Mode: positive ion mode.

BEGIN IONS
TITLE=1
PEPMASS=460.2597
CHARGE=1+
177.0543 655 C10H9O3+
196.1111 33
198.1849 28 C12H24NO+
213.1380 52 C14H17N2+
244.1897 74 C13H26NO3+
248.1273 68 C14H18NO3+
267.1863 105 C18H23N2+
284.2117 120 C18H26N3+
335.6688 70
460.2583 999 C28H34N3O3+ (precursor)
END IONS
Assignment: Tentative composition C28H34N3O3+. (p = 0.76). RT 339 s.
Possible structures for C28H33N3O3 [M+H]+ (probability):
- COc1cc(C=CC(=O)NCCCCCNc2c3c(nc4ccccc24)CCCC3)ccc1O (0.14)
- other (0.86)

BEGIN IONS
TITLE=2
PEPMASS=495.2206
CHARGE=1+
201.0365 248 C6H10NaO6+
203.0521 222 C6H12NaO6+
248.1271 70
325.0903 70 C13H18NaO8+
335.6937 70
341.0831 451 C13H18NaO9+
343.0990 396 C13H20NaO9+
355.1720 651 C16H28NaO7+
477.2058 45
495.2188 999 C23H36NaO10+ (precursor)
END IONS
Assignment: Ion C23H36NaO10+, likely [M+Na]+ of C23H36O10; structure open. (p = 0.72). RT 346 s.

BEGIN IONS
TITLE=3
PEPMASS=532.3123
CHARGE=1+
107.0858 86 C8H11+
121.1013 247 C9H13+
135.1167 107 C10H15+
137.1323 132 C10H17+
141.0541 315 C7H9O3+
159.0649 999 C7H11O4+
177.1636 644 C13H21+
195.1738 109 C13H23O+
303.1073 104 C13H19O8+
335.7127 159
END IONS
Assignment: Ion C26H46NO10+, likely [M+NH4]+ of C26H42O10; structure open. This scan alone may not settle the call. (p = 0.72). RT 346 s.

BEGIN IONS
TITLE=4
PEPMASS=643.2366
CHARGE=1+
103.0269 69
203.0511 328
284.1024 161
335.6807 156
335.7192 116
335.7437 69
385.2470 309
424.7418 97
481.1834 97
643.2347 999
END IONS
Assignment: Tentative composition C31H40NaO13+. This ion alone may not settle the call. RT 348 s.

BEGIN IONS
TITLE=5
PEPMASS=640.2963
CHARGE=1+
59.0500 53 C3H7O+
194.9162 51
203.1064 415 C13H15O2+
231.1011 331 C14H15O3+
235.1325 357 C14H19O3+
263.1272 999 C15H19O4+
335.6920 91
367.0962 54
424.6603 70
504.4793 53
END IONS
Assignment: Tentative composition C31H46NO13+. This ion alone may not settle the call. (p = 0.84). RT 351 s.

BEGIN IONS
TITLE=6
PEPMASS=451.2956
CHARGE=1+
119.0858 16
147.1165 72 C11H15+
177.0543 258 C10H9O3+
201.1625 15
203.1789 16
204.1743 151 C14H22N+
248.1275 462 C14H18NO3+
266.2099 19
311.2003 15
451.2946 999 C28H39N2O3+ (precursor)
END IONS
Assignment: Tentative composition C28H39N2O3+. (p = 0.65). RT 356 s.

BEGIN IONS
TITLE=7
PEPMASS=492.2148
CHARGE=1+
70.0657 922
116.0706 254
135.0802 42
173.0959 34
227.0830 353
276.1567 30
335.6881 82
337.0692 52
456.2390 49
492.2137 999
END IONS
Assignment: Ranked ion formulas (unconfirmed): C25H35NO7P+ (66% of fragment height). Top candidate: [M+H]+ of C25H34NO7P. If C25H35NO7P+: peaks explained: 227.0830 C11H16O3P+, 135.0802 C9H11O+, 116.0706 C5H10NO2+, 70.0657 C4H8N+. RT 357 s.

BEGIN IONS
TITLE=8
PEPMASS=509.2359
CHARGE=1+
133.0645 220 C9H9O+
189.1268 133 C13H17O+
261.1820 125 C15H26NaO2+
269.0624 394 C10H14NaO7+
271.0774 247
287.0368 581 C9H12NaO9+
289.0522 999 C9H14NaO9+
335.6623 129
335.7034 202
491.2236 528 C24H36NaO9+ (loss of H2O)
END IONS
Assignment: Ion C24H38NaO10+, likely [M+Na]+ of C24H38O10; structure open. (p = 0.90). RT 357 s.

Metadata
Source: Celtis occidentalis
Acquired on: Orbitrap Fusion
Setting: botanical garden, adult live plants
Material: stem
Dataset: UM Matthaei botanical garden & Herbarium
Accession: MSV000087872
